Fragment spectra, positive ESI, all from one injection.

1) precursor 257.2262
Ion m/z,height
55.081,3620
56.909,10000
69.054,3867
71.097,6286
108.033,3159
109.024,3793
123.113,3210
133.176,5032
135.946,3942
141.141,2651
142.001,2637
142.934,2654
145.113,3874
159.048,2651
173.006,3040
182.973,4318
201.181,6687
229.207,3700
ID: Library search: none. No confident formula. Retention time: 36.8 min.

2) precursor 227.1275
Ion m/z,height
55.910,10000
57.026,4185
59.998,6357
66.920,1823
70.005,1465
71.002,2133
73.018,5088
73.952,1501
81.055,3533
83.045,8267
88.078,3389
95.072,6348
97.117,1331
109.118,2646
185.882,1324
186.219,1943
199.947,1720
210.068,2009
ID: Tentative composition C12H19O4+. A better scan would help confirm this. Some main peaks are unassigned, so the spectrum may be mixed. Retention time: 36.8 min.

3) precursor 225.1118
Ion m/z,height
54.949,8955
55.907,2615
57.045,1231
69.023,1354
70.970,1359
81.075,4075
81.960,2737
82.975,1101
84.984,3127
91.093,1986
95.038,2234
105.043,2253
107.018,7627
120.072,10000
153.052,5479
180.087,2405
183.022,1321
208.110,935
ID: Tentative composition C12H17O4+. A better scan would help confirm this. Some main peaks are unassigned, so the spectrum may be mixed. Retention time: 36.8 min.

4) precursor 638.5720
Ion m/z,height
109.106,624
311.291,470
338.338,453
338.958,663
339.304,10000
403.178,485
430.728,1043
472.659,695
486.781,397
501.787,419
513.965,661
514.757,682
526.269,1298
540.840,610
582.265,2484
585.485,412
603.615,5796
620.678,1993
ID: Tentative composition C39H76NO5+. Retention time: 36.8 min.

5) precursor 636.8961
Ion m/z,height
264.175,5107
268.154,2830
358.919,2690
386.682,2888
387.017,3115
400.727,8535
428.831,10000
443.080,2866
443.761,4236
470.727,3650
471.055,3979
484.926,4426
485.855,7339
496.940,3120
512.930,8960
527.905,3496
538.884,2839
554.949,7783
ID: Reads as inorganic or metal-containing ion. Estimated probability 0.65. Retention time: 36.8 min.

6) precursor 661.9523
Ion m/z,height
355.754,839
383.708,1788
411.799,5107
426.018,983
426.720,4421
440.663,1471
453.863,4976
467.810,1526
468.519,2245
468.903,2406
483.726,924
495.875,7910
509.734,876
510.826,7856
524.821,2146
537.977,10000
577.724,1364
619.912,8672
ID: Reads as inorganic or metal-containing ion. Estimated probability 0.65. Retention time: 36.8 min.

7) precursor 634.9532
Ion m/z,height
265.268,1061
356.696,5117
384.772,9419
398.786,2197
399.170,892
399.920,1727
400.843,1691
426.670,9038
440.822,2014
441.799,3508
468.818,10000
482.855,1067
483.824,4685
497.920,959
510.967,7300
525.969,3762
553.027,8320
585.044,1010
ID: Reads as inorganic or metal-containing ion. Estimated probability 0.65. Retention time: 36.8 min.

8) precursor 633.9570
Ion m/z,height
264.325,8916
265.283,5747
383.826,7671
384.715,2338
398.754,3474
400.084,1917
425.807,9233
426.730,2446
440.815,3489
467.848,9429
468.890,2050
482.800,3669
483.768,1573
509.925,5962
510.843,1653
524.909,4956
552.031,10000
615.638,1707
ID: Reads as inorganic or metal-containing ion. Estimated probability 0.65. Retention time: 36.8 min.

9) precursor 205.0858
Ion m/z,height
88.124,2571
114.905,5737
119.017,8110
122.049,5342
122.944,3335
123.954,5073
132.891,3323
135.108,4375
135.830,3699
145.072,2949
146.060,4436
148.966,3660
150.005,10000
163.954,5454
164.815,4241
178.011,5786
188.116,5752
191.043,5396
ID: Tentative composition C12H13O3+. Some main peaks are unassigned, so the spectrum may be mixed. Retention time: 36.8 min.

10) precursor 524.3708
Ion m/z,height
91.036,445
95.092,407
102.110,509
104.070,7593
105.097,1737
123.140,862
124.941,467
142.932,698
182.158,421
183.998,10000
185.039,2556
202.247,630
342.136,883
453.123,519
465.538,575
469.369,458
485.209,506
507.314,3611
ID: Tentative composition C26H55NO7P+. A better scan would help confirm this. Some main peaks are unassigned, so the spectrum may be mixed. Retention time: 36.8 min.

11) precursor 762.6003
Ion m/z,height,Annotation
68.965,164,
86.007,345,
123.159,167,
184.036,10000,C4H11NO5P+
185.098,3159,
186.104,2090,
187.060,276,
258.182,129,
286.170,1097,
357.005,138,
489.371,180,
568.981,116,
576.625,118,
602.532,117,
623.474,241,
639.511,111,
745.448,132,
746.209,394,
ID: A weak lead: PC 34:0, C42H84NO8P, [M+H]+. Estimated probability 0.65. Retention time: 36.8 min.

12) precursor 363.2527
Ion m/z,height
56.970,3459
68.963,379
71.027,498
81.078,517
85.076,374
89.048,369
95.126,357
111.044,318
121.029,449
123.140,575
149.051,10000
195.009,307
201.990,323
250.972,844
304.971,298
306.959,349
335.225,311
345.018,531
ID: Tentative composition C22H35O4+. Some main peaks are unassigned, so the spectrum may be mixed. Retention time: 36.8 min.

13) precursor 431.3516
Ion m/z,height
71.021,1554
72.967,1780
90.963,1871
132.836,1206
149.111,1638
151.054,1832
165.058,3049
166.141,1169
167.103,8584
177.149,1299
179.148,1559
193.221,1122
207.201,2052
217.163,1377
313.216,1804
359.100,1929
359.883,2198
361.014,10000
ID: Tentative composition C28H47O3+. Some main peaks are unassigned, so the spectrum may be mixed. Retention time: 36.8 min.

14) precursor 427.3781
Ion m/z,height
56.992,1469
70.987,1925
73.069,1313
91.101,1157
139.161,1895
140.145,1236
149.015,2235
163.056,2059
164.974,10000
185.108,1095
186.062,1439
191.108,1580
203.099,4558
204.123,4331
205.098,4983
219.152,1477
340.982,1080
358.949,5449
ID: Ion formula C26H51O4+; adduct and structure open. A better scan would help confirm this. Some main peaks are unassigned, so the spectrum may be mixed. Retention time: 36.8 min.

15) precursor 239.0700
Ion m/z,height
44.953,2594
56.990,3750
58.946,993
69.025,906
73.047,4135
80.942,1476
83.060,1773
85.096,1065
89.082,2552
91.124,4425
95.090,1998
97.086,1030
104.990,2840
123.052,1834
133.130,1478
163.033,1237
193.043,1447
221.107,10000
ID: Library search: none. No confident formula. Retention time: 36.8 min.

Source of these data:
Species: Homo sapiens
Acquired on: Orbitrap Eclipse
This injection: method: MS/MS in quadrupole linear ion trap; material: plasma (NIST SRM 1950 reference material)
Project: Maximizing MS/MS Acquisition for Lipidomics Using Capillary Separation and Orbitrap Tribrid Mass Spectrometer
